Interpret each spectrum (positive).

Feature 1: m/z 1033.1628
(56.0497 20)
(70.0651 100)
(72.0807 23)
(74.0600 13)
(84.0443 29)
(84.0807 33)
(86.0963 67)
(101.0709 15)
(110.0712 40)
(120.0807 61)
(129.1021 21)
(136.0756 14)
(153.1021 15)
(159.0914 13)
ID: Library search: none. Formula: undetermined. Fragments with one fitting formula: 159.0914 C10H11N2+, 153.1021 C8H13N2O+, 136.0756 C8H10NO+, 129.1021 C6H13N2O+, 120.0807 C8H10N+, 110.0712 C5H8N3+, 101.0709 C4H9N2O+, 86.0963 C5H12N+, 84.0807 C5H10N+, 84.0443 C4H6NO+, 74.0600 C3H8NO+, 72.0807 C4H10N+, 70.0651 C4H8N+, 56.0497 C3H6N+. Possible markers: 120.0807 (phenylalanine immonium), 110.0712 (histidine immonium), 86.0963 (leucine or isoleucine immonium). tR 303 s.

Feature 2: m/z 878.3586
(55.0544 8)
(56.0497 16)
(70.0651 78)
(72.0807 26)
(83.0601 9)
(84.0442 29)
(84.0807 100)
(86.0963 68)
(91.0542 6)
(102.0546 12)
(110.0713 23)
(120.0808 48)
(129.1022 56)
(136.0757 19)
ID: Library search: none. Formula: undetermined. Fragments with one fitting formula: 136.0757 C8H10NO+, 129.1022 C6H13N2O+, 120.0808 C8H10N+, 110.0713 C5H8N3+, 102.0546 C4H8NO2+, 91.0542 C7H7+, 86.0963 C5H12N+, 84.0807 C5H10N+, 84.0442 C4H6NO+, 83.0601 C4H7N2+, 72.0807 C4H10N+, 70.0651 C4H8N+, 56.0497 C3H6N+, 55.0544 C4H7+. Possible markers: 136.0757 (tyrosine immonium), 120.0808 (phenylalanine immonium), 110.0713 (histidine immonium). tR 313 s.

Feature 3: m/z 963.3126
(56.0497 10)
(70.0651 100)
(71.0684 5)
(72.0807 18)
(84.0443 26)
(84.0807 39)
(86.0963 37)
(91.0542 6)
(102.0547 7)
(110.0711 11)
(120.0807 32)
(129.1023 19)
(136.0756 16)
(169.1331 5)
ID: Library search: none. Formula: undetermined. Fragments with one fitting formula: 169.1331 C9H17N2O+, 136.0756 C8H10NO+, 129.1023 C6H13N2O+, 120.0807 C8H10N+, 110.0711 C5H8N3+, 102.0547 C4H8NO2+, 91.0542 C7H7+, 86.0963 C5H12N+, 84.0807 C5H10N+, 84.0443 C4H6NO+, 72.0807 C4H10N+, 70.0651 C4H8N+, 56.0497 C3H6N+. Possible markers: 136.0756 (tyrosine immonium), 120.0807 (phenylalanine immonium), 86.0963 (leucine or isoleucine immonium). tR 290 s.

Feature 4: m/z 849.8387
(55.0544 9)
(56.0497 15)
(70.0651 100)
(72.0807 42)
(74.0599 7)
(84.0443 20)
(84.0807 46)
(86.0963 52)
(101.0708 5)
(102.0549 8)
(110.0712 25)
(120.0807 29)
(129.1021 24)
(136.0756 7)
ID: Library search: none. Formula: undetermined. Fragments with one fitting formula: 136.0756 C8H10NO+, 129.1021 C6H13N2O+, 120.0807 C8H10N+, 110.0712 C5H8N3+, 102.0549 C4H8NO2+, 101.0708 C4H9N2O+, 86.0963 C5H12N+, 84.0807 C5H10N+, 84.0443 C4H6NO+, 74.0599 C3H8NO+, 72.0807 C4H10N+, 70.0651 C4H8N+, 56.0497 C3H6N+, 55.0544 C4H7+. Possible markers: 120.0807 (phenylalanine immonium), 110.0712 (histidine immonium), 86.0963 (leucine or isoleucine immonium). tR 309 s.

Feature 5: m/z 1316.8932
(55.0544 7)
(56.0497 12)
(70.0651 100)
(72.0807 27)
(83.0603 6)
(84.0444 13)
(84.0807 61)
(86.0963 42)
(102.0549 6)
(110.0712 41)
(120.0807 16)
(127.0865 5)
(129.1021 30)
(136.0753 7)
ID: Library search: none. Formula: undetermined. Fragments with one fitting formula: 136.0753 C8H10NO+, 129.1021 C6H13N2O+, 127.0865 C6H11N2O+, 120.0807 C8H10N+, 110.0712 C5H8N3+, 102.0549 C4H8NO2+, 86.0963 C5H12N+, 84.0807 C5H10N+, 84.0444 C4H6NO+, 83.0603 C4H7N2+, 72.0807 C4H10N+, 70.0651 C4H8N+, 56.0497 C3H6N+, 55.0544 C4H7+. Possible markers: 120.0807 (phenylalanine immonium), 110.0712 (histidine immonium), 86.0963 (leucine or isoleucine immonium). tR 308 s.

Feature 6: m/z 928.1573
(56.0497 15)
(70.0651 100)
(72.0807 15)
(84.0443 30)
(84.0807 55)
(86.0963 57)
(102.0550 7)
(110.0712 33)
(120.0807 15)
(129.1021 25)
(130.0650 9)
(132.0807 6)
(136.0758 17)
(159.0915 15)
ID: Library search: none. Formula: undetermined. Fragments with one fitting formula: 159.0915 C10H11N2+, 136.0758 C8H10NO+, 132.0807 C9H10N+, 130.0650 C9H8N+, 129.1021 C6H13N2O+, 120.0807 C8H10N+, 110.0712 C5H8N3+, 102.0550 C4H8NO2+, 86.0963 C5H12N+, 84.0807 C5H10N+, 84.0443 C4H6NO+, 72.0807 C4H10N+, 70.0651 C4H8N+, 56.0497 C3H6N+. Possible markers: 136.0758 (tyrosine immonium), 110.0712 (histidine immonium), 86.0963 (leucine or isoleucine immonium). tR 301 s.

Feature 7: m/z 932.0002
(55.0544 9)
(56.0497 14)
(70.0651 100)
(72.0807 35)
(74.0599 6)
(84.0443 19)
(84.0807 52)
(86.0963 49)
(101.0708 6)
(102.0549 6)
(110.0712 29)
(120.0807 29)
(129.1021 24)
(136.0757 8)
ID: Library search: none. Formula: undetermined. Fragments with one fitting formula: 136.0757 C8H10NO+, 129.1021 C6H13N2O+, 120.0807 C8H10N+, 110.0712 C5H8N3+, 102.0549 C4H8NO2+, 101.0708 C4H9N2O+, 86.0963 C5H12N+, 84.0807 C5H10N+, 84.0443 C4H6NO+, 74.0599 C3H8NO+, 72.0807 C4H10N+, 70.0651 C4H8N+, 56.0497 C3H6N+, 55.0544 C4H7+. Possible markers: 120.0807 (phenylalanine immonium), 110.0712 (histidine immonium), 86.0963 (leucine or isoleucine immonium). tR 312 s.

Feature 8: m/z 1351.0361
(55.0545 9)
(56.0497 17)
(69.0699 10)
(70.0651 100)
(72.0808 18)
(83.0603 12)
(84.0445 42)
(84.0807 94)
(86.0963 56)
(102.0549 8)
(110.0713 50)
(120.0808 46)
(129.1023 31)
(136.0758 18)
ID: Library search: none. Formula: undetermined. Fragments with one fitting formula: 136.0758 C8H10NO+, 129.1023 C6H13N2O+, 120.0808 C8H10N+, 110.0713 C5H8N3+, 102.0549 C4H8NO2+, 86.0963 C5H12N+, 84.0807 C5H10N+, 84.0445 C4H6NO+, 83.0603 C4H7N2+, 72.0808 C4H10N+, 70.0651 C4H8N+, 69.0699 C5H9+, 56.0497 C3H6N+, 55.0545 C4H7+. Possible markers: 136.0758 (tyrosine immonium), 120.0808 (phenylalanine immonium), 110.0713 (histidine immonium). tR 295 s.

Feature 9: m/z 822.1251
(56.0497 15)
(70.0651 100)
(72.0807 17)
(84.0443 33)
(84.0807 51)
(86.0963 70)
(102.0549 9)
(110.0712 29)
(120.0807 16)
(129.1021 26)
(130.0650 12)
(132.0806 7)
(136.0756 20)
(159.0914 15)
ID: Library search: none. Formula: undetermined. Fragments with one fitting formula: 159.0914 C10H11N2+, 136.0756 C8H10NO+, 132.0806 C9H10N+, 130.0650 C9H8N+, 129.1021 C6H13N2O+, 120.0807 C8H10N+, 110.0712 C5H8N3+, 102.0549 C4H8NO2+, 86.0963 C5H12N+, 84.0807 C5H10N+, 84.0443 C4H6NO+, 72.0807 C4H10N+, 70.0651 C4H8N+, 56.0497 C3H6N+. Possible markers: 159.0914 (tryptophan immonium), 136.0756 (tyrosine immonium), 120.0807 (phenylalanine immonium). tR 304 s.

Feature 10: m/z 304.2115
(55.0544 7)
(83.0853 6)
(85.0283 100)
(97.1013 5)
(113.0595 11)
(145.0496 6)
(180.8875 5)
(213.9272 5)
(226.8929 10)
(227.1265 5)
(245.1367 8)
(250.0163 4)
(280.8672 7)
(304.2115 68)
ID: Tentative composition C15H30NO5+. tR 260 s.
Annotated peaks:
- 304.2115 C15H30NO5+ (precursor)
- 145.0496 C6H9O4+
- 113.0595 C6H9O2+
- 97.1013 C7H13+
- 85.0283 C4H5O2+
- 83.0853 C6H11+
- 55.0544 C4H7+

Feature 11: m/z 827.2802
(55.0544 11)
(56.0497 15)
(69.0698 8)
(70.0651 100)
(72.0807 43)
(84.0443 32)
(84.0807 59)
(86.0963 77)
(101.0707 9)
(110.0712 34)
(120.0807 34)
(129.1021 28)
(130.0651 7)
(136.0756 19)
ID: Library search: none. Formula: undetermined. Fragments with one fitting formula: 136.0756 C8H10NO+, 130.0651 C9H8N+, 129.1021 C6H13N2O+, 120.0807 C8H10N+, 110.0712 C5H8N3+, 101.0707 C4H9N2O+, 86.0963 C5H12N+, 84.0807 C5H10N+, 84.0443 C4H6NO+, 72.0807 C4H10N+, 70.0651 C4H8N+, 69.0698 C5H9+, 56.0497 C3H6N+, 55.0544 C4H7+. Possible markers: 136.0756 (tyrosine immonium), 120.0807 (phenylalanine immonium), 110.0712 (histidine immonium). tR 297 s.

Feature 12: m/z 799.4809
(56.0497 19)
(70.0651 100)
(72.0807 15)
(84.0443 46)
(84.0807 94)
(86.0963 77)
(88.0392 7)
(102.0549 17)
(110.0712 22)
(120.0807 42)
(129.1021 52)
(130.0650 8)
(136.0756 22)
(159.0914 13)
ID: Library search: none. Formula: undetermined. Fragments with one fitting formula: 159.0914 C10H11N2+, 136.0756 C8H10NO+, 130.0650 C9H8N+, 129.1021 C6H13N2O+, 120.0807 C8H10N+, 110.0712 C5H8N3+, 102.0549 C4H8NO2+, 88.0392 C3H6NO2+, 86.0963 C5H12N+, 84.0807 C5H10N+, 84.0443 C4H6NO+, 72.0807 C4H10N+, 70.0651 C4H8N+, 56.0497 C3H6N+. Possible markers: 136.0756 (tyrosine immonium), 120.0807 (phenylalanine immonium), 110.0712 (histidine immonium). tR 303 s.

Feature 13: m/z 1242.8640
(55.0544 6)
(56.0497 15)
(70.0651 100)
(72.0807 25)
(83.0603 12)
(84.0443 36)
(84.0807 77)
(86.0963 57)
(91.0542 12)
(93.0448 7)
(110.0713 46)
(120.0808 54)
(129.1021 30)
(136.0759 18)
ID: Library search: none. Formula: undetermined. Fragments with one fitting formula: 136.0759 C8H10NO+, 129.1021 C6H13N2O+, 120.0808 C8H10N+, 110.0713 C5H8N3+, 93.0448 C5H5N2+, 91.0542 C7H7+, 86.0963 C5H12N+, 84.0807 C5H10N+, 84.0443 C4H6NO+, 83.0603 C4H7N2+, 72.0807 C4H10N+, 70.0651 C4H8N+, 56.0497 C3H6N+, 55.0544 C4H7+. Possible markers: 136.0759 (tyrosine immonium), 120.0808 (phenylalanine immonium), 110.0713 (histidine immonium). tR 293 s.

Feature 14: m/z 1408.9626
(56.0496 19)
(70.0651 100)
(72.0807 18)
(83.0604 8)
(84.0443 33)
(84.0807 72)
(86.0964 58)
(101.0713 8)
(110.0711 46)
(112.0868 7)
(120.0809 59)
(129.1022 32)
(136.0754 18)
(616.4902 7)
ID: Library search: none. Formula: undetermined. Fragments with one fitting formula: 136.0754 C8H10NO+, 129.1022 C6H13N2O+, 120.0809 C8H10N+, 112.0868 C5H10N3+, 110.0711 C5H8N3+, 101.0713 C4H9N2O+, 86.0964 C5H12N+, 84.0807 C5H10N+, 84.0443 C4H6NO+, 83.0604 C4H7N2+, 72.0807 C4H10N+, 70.0651 C4H8N+, 56.0496 C3H6N+. Possible markers: 136.0754 (tyrosine immonium), 120.0809 (phenylalanine immonium), 110.0711 (histidine immonium). tR 289 s.

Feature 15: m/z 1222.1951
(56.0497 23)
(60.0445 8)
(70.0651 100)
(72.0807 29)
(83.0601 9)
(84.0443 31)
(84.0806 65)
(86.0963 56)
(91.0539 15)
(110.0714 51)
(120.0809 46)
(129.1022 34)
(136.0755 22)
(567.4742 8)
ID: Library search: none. Formula: undetermined. Fragments with one fitting formula: 136.0755 C8H10NO+, 129.1022 C6H13N2O+, 120.0809 C8H10N+, 110.0714 C5H8N3+, 91.0539 C7H7+, 86.0963 C5H12N+, 84.0806 C5H10N+, 84.0443 C4H6NO+, 83.0601 C4H7N2+, 72.0807 C4H10N+, 70.0651 C4H8N+, 60.0445 C2H6NO+, 56.0497 C3H6N+. Possible markers: 136.0755 (tyrosine immonium), 120.0809 (phenylalanine immonium), 110.0714 (histidine immonium). tR 298 s.

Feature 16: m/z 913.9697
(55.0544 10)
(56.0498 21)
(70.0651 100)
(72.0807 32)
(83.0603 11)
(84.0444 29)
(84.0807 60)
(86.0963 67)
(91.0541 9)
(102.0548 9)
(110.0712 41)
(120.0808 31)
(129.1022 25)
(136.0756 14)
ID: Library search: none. Formula: undetermined. Fragments with one fitting formula: 136.0756 C8H10NO+, 129.1022 C6H13N2O+, 120.0808 C8H10N+, 110.0712 C5H8N3+, 102.0548 C4H8NO2+, 91.0541 C7H7+, 86.0963 C5H12N+, 84.0807 C5H10N+, 84.0444 C4H6NO+, 83.0603 C4H7N2+, 72.0807 C4H10N+, 70.0651 C4H8N+, 56.0498 C3H6N+, 55.0544 C4H7+. Possible markers: 120.0808 (phenylalanine immonium), 110.0712 (histidine immonium), 86.0963 (leucine or isoleucine immonium). tR 313 s.

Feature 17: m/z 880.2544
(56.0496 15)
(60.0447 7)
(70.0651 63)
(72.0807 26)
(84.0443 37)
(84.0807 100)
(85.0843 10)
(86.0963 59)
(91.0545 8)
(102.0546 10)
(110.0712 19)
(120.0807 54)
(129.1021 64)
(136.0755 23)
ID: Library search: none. Formula: undetermined. Fragments with one fitting formula: 136.0755 C8H10NO+, 129.1021 C6H13N2O+, 120.0807 C8H10N+, 110.0712 C5H8N3+, 102.0546 C4H8NO2+, 91.0545 C7H7+, 86.0963 C5H12N+, 84.0807 C5H10N+, 84.0443 C4H6NO+, 72.0807 C4H10N+, 70.0651 C4H8N+, 60.0447 C2H6NO+, 56.0496 C3H6N+. Possible markers: 136.0755 (tyrosine immonium), 120.0807 (phenylalanine immonium), 110.0712 (histidine immonium). tR 305 s.

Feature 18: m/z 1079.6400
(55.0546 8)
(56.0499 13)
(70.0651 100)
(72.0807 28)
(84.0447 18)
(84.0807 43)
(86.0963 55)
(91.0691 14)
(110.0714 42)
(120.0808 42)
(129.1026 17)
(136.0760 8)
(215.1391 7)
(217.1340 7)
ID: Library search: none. Formula: undetermined. Fragments with one fitting formula: 136.0760 C8H10NO+, 129.1026 C6H13N2O+, 120.0808 C8H10N+, 110.0714 C5H8N3+, 86.0963 C5H12N+, 84.0807 C5H10N+, 84.0447 C4H6NO+, 72.0807 C4H10N+, 70.0651 C4H8N+, 56.0499 C3H6N+, 55.0546 C4H7+. Possible markers: 120.0808 (phenylalanine immonium), 110.0714 (histidine immonium), 86.0963 (leucine or isoleucine immonium). tR 306 s.

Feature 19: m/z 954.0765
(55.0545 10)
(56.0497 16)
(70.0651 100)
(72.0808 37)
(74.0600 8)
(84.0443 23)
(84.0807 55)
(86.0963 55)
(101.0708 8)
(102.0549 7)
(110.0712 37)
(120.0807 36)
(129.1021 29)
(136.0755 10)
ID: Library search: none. Formula: undetermined. Fragments with one fitting formula: 136.0755 C8H10NO+, 129.1021 C6H13N2O+, 120.0807 C8H10N+, 110.0712 C5H8N3+, 102.0549 C4H8NO2+, 101.0708 C4H9N2O+, 86.0963 C5H12N+, 84.0807 C5H10N+, 84.0443 C4H6NO+, 74.0600 C3H8NO+, 72.0808 C4H10N+, 70.0651 C4H8N+, 56.0497 C3H6N+, 55.0545 C4H7+. Possible markers: 120.0807 (phenylalanine immonium), 110.0712 (histidine immonium), 86.0963 (leucine or isoleucine immonium). tR 309 s.

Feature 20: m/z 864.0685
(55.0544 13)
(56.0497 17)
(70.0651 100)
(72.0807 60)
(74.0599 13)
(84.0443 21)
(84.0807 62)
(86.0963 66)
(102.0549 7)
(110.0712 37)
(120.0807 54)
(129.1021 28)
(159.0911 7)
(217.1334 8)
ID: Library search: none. Formula: undetermined. Fragments with one fitting formula: 159.0911 C10H11N2+, 129.1021 C6H13N2O+, 120.0807 C8H10N+, 110.0712 C5H8N3+, 102.0549 C4H8NO2+, 86.0963 C5H12N+, 84.0807 C5H10N+, 84.0443 C4H6NO+, 74.0599 C3H8NO+, 72.0807 C4H10N+, 70.0651 C4H8N+, 56.0497 C3H6N+, 55.0544 C4H7+. Possible markers: 120.0807 (phenylalanine immonium), 110.0712 (histidine immonium), 86.0963 (leucine or isoleucine immonium). tR 299 s.

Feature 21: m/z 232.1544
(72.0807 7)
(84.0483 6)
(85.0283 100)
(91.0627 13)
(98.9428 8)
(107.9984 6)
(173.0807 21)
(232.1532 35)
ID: Tentative composition C11H22NO4+. tR 124 s.
Annotated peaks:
- 232.1532 C11H22NO4+ (precursor)
- 173.0807 C8H13O4+
- 85.0283 C4H5O2+
- 72.0807 C4H10N+

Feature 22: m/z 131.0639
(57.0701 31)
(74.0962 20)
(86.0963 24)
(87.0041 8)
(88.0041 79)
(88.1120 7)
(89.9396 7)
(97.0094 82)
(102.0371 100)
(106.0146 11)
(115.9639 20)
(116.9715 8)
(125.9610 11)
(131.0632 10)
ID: The ion is C5H11N2S+. Another ion of the same compound would help confirm this. tR 210 s.

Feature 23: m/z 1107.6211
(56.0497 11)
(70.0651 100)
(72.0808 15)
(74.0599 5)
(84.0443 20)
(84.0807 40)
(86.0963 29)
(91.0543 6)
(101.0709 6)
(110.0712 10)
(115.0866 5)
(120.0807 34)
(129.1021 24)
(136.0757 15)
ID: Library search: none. Formula: undetermined. Fragments with one fitting formula: 136.0757 C8H10NO+, 129.1021 C6H13N2O+, 120.0807 C8H10N+, 110.0712 C5H8N3+, 101.0709 C4H9N2O+, 91.0543 C7H7+, 86.0963 C5H12N+, 84.0807 C5H10N+, 84.0443 C4H6NO+, 72.0808 C4H10N+, 70.0651 C4H8N+, 56.0497 C3H6N+. Possible markers: 120.0807 (phenylalanine immonium), 86.0963 (leucine or isoleucine immonium), 84.0807 (lysine or pipecolate immonium). tR 289 s.

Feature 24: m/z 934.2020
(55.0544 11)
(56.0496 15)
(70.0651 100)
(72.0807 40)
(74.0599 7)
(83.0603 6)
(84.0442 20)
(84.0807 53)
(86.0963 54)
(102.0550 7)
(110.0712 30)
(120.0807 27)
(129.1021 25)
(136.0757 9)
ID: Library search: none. Formula: undetermined. Fragments with one fitting formula: 136.0757 C8H10NO+, 129.1021 C6H13N2O+, 120.0807 C8H10N+, 110.0712 C5H8N3+, 102.0550 C4H8NO2+, 86.0963 C5H12N+, 84.0807 C5H10N+, 84.0442 C4H6NO+, 83.0603 C4H7N2+, 74.0599 C3H8NO+, 72.0807 C4H10N+, 70.0651 C4H8N+, 56.0496 C3H6N+, 55.0544 C4H7+. Possible markers: 120.0807 (phenylalanine immonium), 110.0712 (histidine immonium), 86.0963 (leucine or isoleucine immonium). tR 308 s.

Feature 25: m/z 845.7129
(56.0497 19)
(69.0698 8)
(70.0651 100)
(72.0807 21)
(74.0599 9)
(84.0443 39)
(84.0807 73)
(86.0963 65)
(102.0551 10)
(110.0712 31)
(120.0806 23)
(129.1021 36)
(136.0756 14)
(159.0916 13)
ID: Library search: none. Formula: undetermined. Fragments with one fitting formula: 159.0916 C10H11N2+, 136.0756 C8H10NO+, 129.1021 C6H13N2O+, 120.0806 C8H10N+, 110.0712 C5H8N3+, 102.0551 C4H8NO2+, 86.0963 C5H12N+, 84.0807 C5H10N+, 84.0443 C4H6NO+, 74.0599 C3H8NO+, 72.0807 C4H10N+, 70.0651 C4H8N+, 69.0698 C5H9+, 56.0497 C3H6N+. Possible markers: 120.0806 (phenylalanine immonium), 110.0712 (histidine immonium), 86.0963 (leucine or isoleucine immonium). tR 298 s.

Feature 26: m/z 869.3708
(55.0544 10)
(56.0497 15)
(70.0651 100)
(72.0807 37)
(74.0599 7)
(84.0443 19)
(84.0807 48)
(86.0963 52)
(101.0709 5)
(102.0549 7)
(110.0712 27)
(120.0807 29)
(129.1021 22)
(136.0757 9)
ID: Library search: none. Formula: undetermined. Fragments with one fitting formula: 136.0757 C8H10NO+, 129.1021 C6H13N2O+, 120.0807 C8H10N+, 110.0712 C5H8N3+, 102.0549 C4H8NO2+, 101.0709 C4H9N2O+, 86.0963 C5H12N+, 84.0807 C5H10N+, 84.0443 C4H6NO+, 74.0599 C3H8NO+, 72.0807 C4H10N+, 70.0651 C4H8N+, 56.0497 C3H6N+, 55.0544 C4H7+. Possible markers: 120.0807 (phenylalanine immonium), 110.0712 (histidine immonium), 86.0963 (leucine or isoleucine immonium). tR 313 s.

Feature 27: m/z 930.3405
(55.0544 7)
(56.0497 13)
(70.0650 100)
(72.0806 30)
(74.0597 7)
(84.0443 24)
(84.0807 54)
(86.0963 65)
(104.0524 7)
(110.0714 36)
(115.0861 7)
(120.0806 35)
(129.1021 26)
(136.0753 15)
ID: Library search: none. Formula: undetermined. Fragments with one fitting formula: 136.0753 C8H10NO+, 129.1021 C6H13N2O+, 120.0806 C8H10N+, 115.0861 C5H11N2O+, 110.0714 C5H8N3+, 86.0963 C5H12N+, 84.0807 C5H10N+, 84.0443 C4H6NO+, 74.0597 C3H8NO+, 72.0806 C4H10N+, 70.0650 C4H8N+, 56.0497 C3H6N+, 55.0544 C4H7+. Possible markers: 136.0753 (tyrosine immonium), 120.0806 (phenylalanine immonium), 110.0714 (histidine immonium). tR 313 s.

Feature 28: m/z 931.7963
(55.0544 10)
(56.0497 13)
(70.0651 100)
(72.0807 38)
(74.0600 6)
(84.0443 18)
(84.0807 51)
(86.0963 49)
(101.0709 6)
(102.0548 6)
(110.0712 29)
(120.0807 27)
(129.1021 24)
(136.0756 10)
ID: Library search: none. Formula: undetermined. Fragments with one fitting formula: 136.0756 C8H10NO+, 129.1021 C6H13N2O+, 120.0807 C8H10N+, 110.0712 C5H8N3+, 102.0548 C4H8NO2+, 101.0709 C4H9N2O+, 86.0963 C5H12N+, 84.0807 C5H10N+, 84.0443 C4H6NO+, 74.0600 C3H8NO+, 72.0807 C4H10N+, 70.0651 C4H8N+, 56.0497 C3H6N+, 55.0544 C4H7+. Possible markers: 120.0807 (phenylalanine immonium), 110.0712 (histidine immonium), 86.0963 (leucine or isoleucine immonium). tR 311 s.

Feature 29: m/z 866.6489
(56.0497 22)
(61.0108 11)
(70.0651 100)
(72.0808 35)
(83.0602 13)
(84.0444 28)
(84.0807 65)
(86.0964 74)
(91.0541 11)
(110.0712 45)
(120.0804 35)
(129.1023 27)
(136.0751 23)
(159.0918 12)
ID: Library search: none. Formula: undetermined. Fragments with one fitting formula: 159.0918 C10H11N2+, 129.1023 C6H13N2O+, 120.0804 C8H10N+, 110.0712 C5H8N3+, 91.0541 C7H7+, 86.0964 C5H12N+, 84.0807 C5H10N+, 84.0444 C4H6NO+, 83.0602 C4H7N2+, 72.0808 C4H10N+, 70.0651 C4H8N+, 56.0497 C3H6N+. Possible markers: 120.0804 (phenylalanine immonium), 110.0712 (histidine immonium), 86.0964 (leucine or isoleucine immonium). tR 312 s.

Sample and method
Organism: Mus musculus
Mass spectrometer: Q Exactive
Study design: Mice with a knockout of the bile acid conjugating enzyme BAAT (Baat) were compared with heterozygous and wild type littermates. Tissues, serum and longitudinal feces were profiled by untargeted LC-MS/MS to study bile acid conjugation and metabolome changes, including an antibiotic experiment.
Sample: genotype: wild type; extract: 70% methanol; material: kidney
Title: BAAT knockout mouse metabolome
